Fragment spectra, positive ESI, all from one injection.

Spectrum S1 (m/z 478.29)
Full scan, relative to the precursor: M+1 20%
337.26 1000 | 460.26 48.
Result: Tentative composition C23H45NO7P+. A better scan would help confirm this. tR 37.3 min. Collision energy 35.

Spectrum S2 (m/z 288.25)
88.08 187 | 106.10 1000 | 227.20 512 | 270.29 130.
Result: Tentative composition C16H34NO3+. tR 37.7 min. Collision energy 35.

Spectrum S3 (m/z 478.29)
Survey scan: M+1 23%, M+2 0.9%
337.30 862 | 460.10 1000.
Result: Tentative composition C23H45NO7P+. A better scan would help confirm this. tR 37.8 min. Collision energy 35.

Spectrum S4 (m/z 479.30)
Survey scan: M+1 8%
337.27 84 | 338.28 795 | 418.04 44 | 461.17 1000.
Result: Tentative composition C23H45NO7P+. The selected precursor is its M+1 isotope peak. tR 37.8 min. Collision energy 35.

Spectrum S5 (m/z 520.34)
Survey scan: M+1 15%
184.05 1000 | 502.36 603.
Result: Tentative composition C26H51NO7P+. A better scan would help confirm this. tR 38.6 min. Collision energy 35.

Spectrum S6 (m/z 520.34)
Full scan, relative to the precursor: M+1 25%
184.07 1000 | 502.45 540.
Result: Tentative composition C26H51NO7P+. tR 38.7 min. Collision energy 35.

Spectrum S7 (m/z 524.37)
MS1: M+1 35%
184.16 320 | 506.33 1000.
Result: Tentative composition C26H55NO7P+. A better scan would help confirm this. tR 38.7 min. Collision energy 35.

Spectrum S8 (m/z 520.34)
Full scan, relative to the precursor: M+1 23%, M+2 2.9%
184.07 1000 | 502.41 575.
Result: Tentative composition C26H51NO7P+. Likely class: Glycerophospholipids. tR 38.7 min. Collision energy 35.

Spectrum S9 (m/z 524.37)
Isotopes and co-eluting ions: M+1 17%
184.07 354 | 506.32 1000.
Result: Tentative composition C26H55NO7P+. tR 38.7 min. Collision energy 35.

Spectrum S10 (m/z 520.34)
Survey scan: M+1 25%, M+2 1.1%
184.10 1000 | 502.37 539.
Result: Tentative composition C26H51NO7P+. A better scan would help confirm this. tR 38.7 min. Collision energy 35.

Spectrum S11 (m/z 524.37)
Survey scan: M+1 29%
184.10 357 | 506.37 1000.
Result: Tentative composition C26H55NO7P+. A better scan would help confirm this. tR 38.7 min. Collision energy 35.

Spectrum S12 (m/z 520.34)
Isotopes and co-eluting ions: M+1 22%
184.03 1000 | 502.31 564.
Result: Ion C26H51NO7P+, likely [M+H]+ of C26H50NO7P; structure open. A better scan would help confirm this. tR 38.7 min. Collision energy 35.

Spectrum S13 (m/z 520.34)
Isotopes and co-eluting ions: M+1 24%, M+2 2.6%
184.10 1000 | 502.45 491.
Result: Tentative composition C26H51NO7P+. A better scan would help confirm this. tR 38.8 min. Collision energy 35.

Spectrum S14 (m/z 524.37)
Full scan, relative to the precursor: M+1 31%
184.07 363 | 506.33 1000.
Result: Tentative composition C26H55NO7P+. A better scan would help confirm this. tR 38.8 min. Collision energy 35.

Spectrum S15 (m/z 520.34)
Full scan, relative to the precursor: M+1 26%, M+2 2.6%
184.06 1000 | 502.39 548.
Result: Tentatively the lipid LPC 18:2 (C26H50NO7P, [M+H]+). A better scan would help confirm this. tR 38.8 min. Collision energy 35.

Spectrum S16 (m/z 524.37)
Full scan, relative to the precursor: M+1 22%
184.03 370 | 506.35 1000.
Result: Tentative composition C26H55NO7P+. A better scan would help confirm this. tR 38.8 min. Collision energy 35.

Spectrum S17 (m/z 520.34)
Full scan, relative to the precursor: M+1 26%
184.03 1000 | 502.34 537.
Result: Tentative composition C26H51NO7P+. A better scan would help confirm this. tR 38.8 min. Collision energy 35.

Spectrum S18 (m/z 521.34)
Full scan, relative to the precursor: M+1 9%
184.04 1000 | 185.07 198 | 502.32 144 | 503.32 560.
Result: Tentatively the lipid LPC 18:2 (C26H50NO7P, [M+H]+). The selected precursor is its M+1 isotope peak. tR 38.8 min. Collision energy 35.

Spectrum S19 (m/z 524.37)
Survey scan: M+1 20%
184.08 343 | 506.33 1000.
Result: Tentative composition C26H55NO7P+. A better scan would help confirm this. tR 38.8 min. Collision energy 35.

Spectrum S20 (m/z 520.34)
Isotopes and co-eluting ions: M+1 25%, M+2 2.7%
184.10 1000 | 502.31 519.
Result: Tentatively the lipid LPC 18:2 (C26H50NO7P, [M+H]+). A better scan would help confirm this. tR 38.8 min. Collision energy 35.

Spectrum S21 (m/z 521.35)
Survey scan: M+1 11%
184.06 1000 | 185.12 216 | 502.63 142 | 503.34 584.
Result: Tentative composition C26H51NO7P+. The selected precursor is its M+1 isotope peak. tR 38.8 min. Collision energy 35.

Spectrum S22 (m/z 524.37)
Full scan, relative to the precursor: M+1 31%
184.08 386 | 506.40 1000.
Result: Tentative composition C26H55NO7P+. tR 38.8 min. Collision energy 35.

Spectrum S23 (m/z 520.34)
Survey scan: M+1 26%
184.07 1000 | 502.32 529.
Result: Tentatively the lipid LPC 18:2 (C26H50NO7P, [M+H]+). A better scan would help confirm this. tR 38.9 min. Collision energy 35.

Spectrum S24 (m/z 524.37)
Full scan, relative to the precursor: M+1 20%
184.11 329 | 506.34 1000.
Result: Tentative composition C26H55NO7P+. A better scan would help confirm this. tR 38.9 min. Collision energy 35.

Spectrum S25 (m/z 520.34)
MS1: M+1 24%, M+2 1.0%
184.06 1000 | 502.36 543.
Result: Tentatively the lipid LPC 18:2 (C26H50NO7P, [M+H]+). A better scan would help confirm this. tR 38.9 min. Collision energy 35.

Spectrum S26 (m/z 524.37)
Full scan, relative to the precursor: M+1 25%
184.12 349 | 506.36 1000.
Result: Tentative composition C26H55NO7P+. A better scan would help confirm this. tR 38.9 min. Collision energy 35.

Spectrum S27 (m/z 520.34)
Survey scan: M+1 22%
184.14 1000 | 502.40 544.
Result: Tentative composition C26H51NO7P+. A better scan would help confirm this. tR 38.9 min. Collision energy 35.

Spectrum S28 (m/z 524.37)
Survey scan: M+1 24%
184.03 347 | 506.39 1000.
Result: Tentative composition C26H55NO7P+. tR 38.9 min. Collision energy 35.

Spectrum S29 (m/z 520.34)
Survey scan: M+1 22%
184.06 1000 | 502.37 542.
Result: Ion C26H51NO7P+, likely [M+H]+ of C26H50NO7P; structure open. Likely class: Glycerophospholipids. A better scan would help confirm this. tR 38.9 min. Collision energy 35.

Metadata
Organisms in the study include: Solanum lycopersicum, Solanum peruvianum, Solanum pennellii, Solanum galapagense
Mass spectrometer: LTQ-FT (Thermo Fisher Scientific)
Sample metadata: tissue: fruit; organism: Solanum pimpinellifolium; cultivar: LA1589
Project: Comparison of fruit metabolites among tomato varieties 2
